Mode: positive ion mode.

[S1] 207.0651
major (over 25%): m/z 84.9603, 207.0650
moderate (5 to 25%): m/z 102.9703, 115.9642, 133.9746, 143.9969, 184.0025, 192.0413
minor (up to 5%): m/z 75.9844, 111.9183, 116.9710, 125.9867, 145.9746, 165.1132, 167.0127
Best ion formula, uncertain: C11H11O4+. The call may need more than this one scan. It comes off at 412 s.

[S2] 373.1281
major (over 25%): m/z 147.0440 [C9H7O2+], 177.0542 [C10H9O3+]
moderate (5 to 25%): m/z 121.0650 [C8H9O+], 148.0475, 209.0803 [C11H13O4+], 335.0486, 362.1487
minor (up to 5%): m/z 76.9805, 357.0513
Likely formula C20H20O7 ([M+H]+, ion C20H21O7+). (p = 0.88). It comes off at 330 s.

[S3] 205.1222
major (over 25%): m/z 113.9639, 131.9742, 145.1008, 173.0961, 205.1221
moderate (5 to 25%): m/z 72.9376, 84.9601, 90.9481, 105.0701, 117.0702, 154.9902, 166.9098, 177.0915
Likely inorganic or metal-containing ion. (p = 0.80). It comes off at 387 s.

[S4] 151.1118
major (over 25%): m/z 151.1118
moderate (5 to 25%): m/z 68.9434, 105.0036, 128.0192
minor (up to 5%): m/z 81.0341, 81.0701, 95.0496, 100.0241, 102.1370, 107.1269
Likely formula C10H14O ([M+H]+, ion C10H15O+). It comes off at 321 s.

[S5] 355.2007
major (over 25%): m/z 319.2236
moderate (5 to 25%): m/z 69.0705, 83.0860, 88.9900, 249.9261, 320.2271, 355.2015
Mass differences fit HCl to 319.2236. Low-mass fragments fit 83.0860 C6H11+. It comes off at 397 s.

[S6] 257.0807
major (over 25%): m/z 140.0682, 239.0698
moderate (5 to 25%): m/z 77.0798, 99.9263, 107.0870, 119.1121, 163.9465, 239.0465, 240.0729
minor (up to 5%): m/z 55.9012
Best ion formula, uncertain: C15H13O4+. It comes off at 325 s.

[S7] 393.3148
major (over 25%): m/z 69.0705 [C5H9+], 268.1816 [C19H24O+•], 393.3146 [C28H41O+ (precursor)]
moderate (5 to 25%): m/z 83.0861 [C6H11+], 107.0859 [C8H11+], 109.1012 [C8H13+], 253.1585 [C18H21O+], 267.1736, 269.1855
minor (up to 5%): m/z 55.0384, 57.0707 [C4H9+], 199.1124 [C14H15O+], 335.6655, 360.2125, 390.0761
Likely formula C28H40O ([M+H]+, ion C28H41O+). Class: Steroids and steroid derivatives. (p = 0.71). It comes off at 574 s.
Chance of each structure for C28H40O [M+H]+: CC(C)C(C)C=CC(C)C1CC=C2C3=C(CCC21C)C1(C)CCC(=O)C=C1CC3 (in silico) 0.10; something else 0.90

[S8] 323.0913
major (over 25%): m/z 247.0755 [C17H11O2+], 264.0787 [C17H12O3+•], 277.0854 [C18H13O3+], 323.0907 [C19H15O5+ (precursor)]
moderate (5 to 25%): m/z 147.0440 [C9H7O2+], 207.0802 [C15H11O+], 219.0798 [C16H11O+], 235.0748 [C16H11O2+], 236.0829 [C16H12O2+•], 253.0844, 262.0628 [C17H10O3+•], 263.0699 [C17H11O3+], 265.0836, 267.1010 [C17H15O3+], 278.0904, 279.1017 [C18H15O3+], 291.0664 [C18H11O4+], 295.0962 [C18H15O4+]
Likely formula C19H14O5 ([M+H]+, ion C19H15O5+). (p = 0.74). It comes off at 329 s.

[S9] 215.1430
major (over 25%): m/z 215.1429 [C15H19O+ (precursor)]
moderate (5 to 25%): m/z 84.9602, 107.0492 [C7H7O+], 117.0699 [C9H9+], 131.0856 [C10H11+], 145.1013 [C11H13+], 157.0253, 159.0804 [C11H11O+], 159.1166 [C12H15+], 176.9381, 204.9325
minor (up to 5%): m/z 79.0546 [C6H7+], 91.0550 [C7H7+], 107.0854 [C8H11+], 119.0853 [C9H11+], 158.9274, 187.1479 [C14H19+], 197.1327 [C15H17+]
[M+H-H2O]+ of C15H20O2; best candidate, uncertain: C=C1C(=O)OC2CC3(C)CCCC(=C)C3CC12. Class: Prenol lipids. (p = 0.68). It comes off at 374 s.
Chance of each structure for C15H20O2 [M+H-H2O]+: C=C1C(=O)OC2CC3(C)CCCC(=C)C3CC12 0.68; something else 0.32

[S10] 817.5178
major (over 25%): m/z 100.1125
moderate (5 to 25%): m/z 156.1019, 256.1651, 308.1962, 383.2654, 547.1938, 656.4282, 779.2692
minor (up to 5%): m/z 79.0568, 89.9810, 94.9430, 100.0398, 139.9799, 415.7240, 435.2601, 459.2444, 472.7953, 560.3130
Low-mass fragments fit 156.1019 C8H14NO2+, 100.1125 C6H14N+. It comes off at 349 s.

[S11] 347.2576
major (over 25%): m/z 123.0442 [C7H7O2+], 149.0593 [C9H9O2+], 347.2579 [C22H35O3+ (precursor)]
moderate (5 to 25%): m/z 55.0549 [C4H7+], 57.0706 [C4H9+], 69.0705 [C5H9+], 71.0862 [C5H11+], 151.0388 [C8H7O3+], 161.0594 [C10H9O2+], 163.0752 [C10H11O2+], 165.0547 [C9H9O3+], 175.0749 [C11H11O2+], 329.2486 [C22H33O2+], 340.8892
minor (up to 5%): m/z 85.1021 [C6H13+], 179.8337, 214.9577
[M+H-H2O]+ of C22H36O4; a weak lead is 2,4-dihydroxy-6-pentadecylbenzoic acid, CCCCCCCCCCCCCCCc1cc(O)cc(O)c1C(=O)O or something close to it. (p = 0.56). It comes off at 401 s.
Chance of each structure for C22H36O4 [M+H-H2O]+: 2,4-dihydroxy-6-pentadecylbenzoic acid, CCCCCCCCCCCCCCCc1cc(O)cc(O)c1C(=O)O 0.56; something else 0.44

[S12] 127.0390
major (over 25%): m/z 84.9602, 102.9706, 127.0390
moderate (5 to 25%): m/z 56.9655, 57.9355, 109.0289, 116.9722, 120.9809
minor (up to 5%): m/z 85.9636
Best ion formula, uncertain: C6H7O3+. Some main peaks are unassigned, so the spectrum may be mixed. It comes off at 398 s.

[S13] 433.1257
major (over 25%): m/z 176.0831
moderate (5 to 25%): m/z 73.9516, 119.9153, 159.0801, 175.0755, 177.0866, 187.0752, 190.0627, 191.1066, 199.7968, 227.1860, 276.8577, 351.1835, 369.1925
Ranked ion formulas (unconfirmed): C23H22NaO7+, score 0.54; C18H26O10P+, score 0.29; C20H26KO8+, score 0.09. Top candidate: [M+Na]+ of C23H22O7. Under C23H22NaO7+: peaks explained: 191.1066 C12H15O2+, 187.0752 C12H11O2+, 175.0755 C11H11O2+, 159.0801 C11H11O+. It comes off at 331 s.

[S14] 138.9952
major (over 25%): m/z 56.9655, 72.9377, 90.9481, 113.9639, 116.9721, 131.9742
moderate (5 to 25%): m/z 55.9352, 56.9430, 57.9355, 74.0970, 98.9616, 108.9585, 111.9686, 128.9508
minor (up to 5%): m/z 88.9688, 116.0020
Likely inorganic or metal-containing ion. (p = 0.80). It comes off at 723 s.

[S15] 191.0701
major (over 25%): m/z 133.0648 [C9H9O+], 161.0599 [C10H9O2+], 179.0694, 191.0700 [C11H11O3+ (precursor)]
moderate (5 to 25%): m/z 54.9873, 60.0647, 76.8971, 89.0905, 105.0702 [C8H9+], 107.0859 [C8H11+], 112.8428, 136.0161 [C7H4O3+•], 137.8862, 149.0234 [C8H5O3+], 167.9507
Likely formula C11H10O3 ([M+H]+, ion C11H11O3+). (p = 0.83). It comes off at 395 s.
Chance of each structure for C11H10O3 [M+H]+: 8-methyl-6H-[1,3]dioxolo[4,5-g]chromene, CC1=CCOc2cc3c(cc21)OCO3 0.29; 6-methyl-8H-[1,3]dioxolo[4,5-h]chromene, CC1=CCOc2c1ccc1c2OCO1 0.16; c1c2c(cc3c1OCO3)CC1OC1C2 0.04; something else 0.51

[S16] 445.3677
major (over 25%): m/z 57.0707 [C4H9+], 69.0706 [C5H9+], 71.0862 [C5H11+], 81.0704 [C6H9+], 85.1017 [C6H13+], 93.0705 [C7H9+], 95.0859 [C7H11+], 97.1017 [C7H13+], 109.1015 [C8H13+], 111.1172 [C8H15+], 121.1012 [C9H13+], 133.1014 [C10H13+], 135.1166 [C10H15+], 149.1324 [C11H17+], 385.3457 [C27H45O+], 409.3476 [C29H45O+], 427.3565 [C29H47O2+], 445.3673 [C29H49O3+ (precursor)]
Likely formula C29H48O3 ([M+H]+, ion C29H49O3+). (p = 0.74). It comes off at 421 s.

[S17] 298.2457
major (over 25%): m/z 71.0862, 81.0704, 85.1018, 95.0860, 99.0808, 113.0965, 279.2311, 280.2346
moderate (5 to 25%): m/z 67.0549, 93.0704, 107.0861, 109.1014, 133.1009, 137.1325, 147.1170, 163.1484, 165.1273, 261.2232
Best ion formula, uncertain: C18H33O3+. The selected precursor is its M+1 isotope peak. (p = 0.61). It comes off at 334 s.

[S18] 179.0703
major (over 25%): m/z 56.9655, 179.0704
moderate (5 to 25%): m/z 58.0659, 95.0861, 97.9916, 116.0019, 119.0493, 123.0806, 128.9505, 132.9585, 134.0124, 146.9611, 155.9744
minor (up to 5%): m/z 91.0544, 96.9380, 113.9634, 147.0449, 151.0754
Composition C10H11O3+; not identified further. This scan alone may not settle the call. It comes off at 361 s.

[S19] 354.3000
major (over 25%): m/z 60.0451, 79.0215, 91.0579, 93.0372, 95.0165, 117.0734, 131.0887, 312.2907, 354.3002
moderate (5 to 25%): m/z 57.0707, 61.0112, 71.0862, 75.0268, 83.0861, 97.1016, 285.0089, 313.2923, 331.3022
Composition C21H40NO3+; not identified further. This scan alone may not settle the call. Some main peaks are unassigned, so the spectrum may be mixed. It comes off at 494 s.

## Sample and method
MS platform: Q Exactive
Run type: blank
Method: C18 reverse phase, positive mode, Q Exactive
Title: ONR Primary - Stool and Plasma
